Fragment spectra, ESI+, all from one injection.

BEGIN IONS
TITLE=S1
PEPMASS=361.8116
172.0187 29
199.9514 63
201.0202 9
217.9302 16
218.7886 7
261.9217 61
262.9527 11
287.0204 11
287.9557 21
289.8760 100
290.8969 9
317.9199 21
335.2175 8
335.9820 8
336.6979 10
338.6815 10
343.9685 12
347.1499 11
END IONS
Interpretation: Reads as inorganic or metal-containing ion. Observed at 1109 s.

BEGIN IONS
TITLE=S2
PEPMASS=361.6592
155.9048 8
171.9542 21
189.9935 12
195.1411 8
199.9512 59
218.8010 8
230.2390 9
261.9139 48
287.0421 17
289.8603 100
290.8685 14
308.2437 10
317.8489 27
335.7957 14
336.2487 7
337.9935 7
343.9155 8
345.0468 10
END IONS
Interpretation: Reads as inorganic or metal-containing ion. Observed at 1116 s.

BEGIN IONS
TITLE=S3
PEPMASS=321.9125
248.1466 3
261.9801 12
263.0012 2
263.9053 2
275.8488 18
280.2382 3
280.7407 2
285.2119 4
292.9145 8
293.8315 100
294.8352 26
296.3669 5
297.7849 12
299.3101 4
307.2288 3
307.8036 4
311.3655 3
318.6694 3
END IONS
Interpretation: Reads as inorganic or metal-containing ion. Observed at 1126 s.

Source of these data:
Organism or sample type: Fungi
MS platform: amaZon X
Preparation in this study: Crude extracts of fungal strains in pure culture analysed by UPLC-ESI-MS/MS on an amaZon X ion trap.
Method: UPLC-ESI-MS/MS, amaZon X
Material: crude extract of pure fungal culture
Setting: root endosphere isolate
Dataset: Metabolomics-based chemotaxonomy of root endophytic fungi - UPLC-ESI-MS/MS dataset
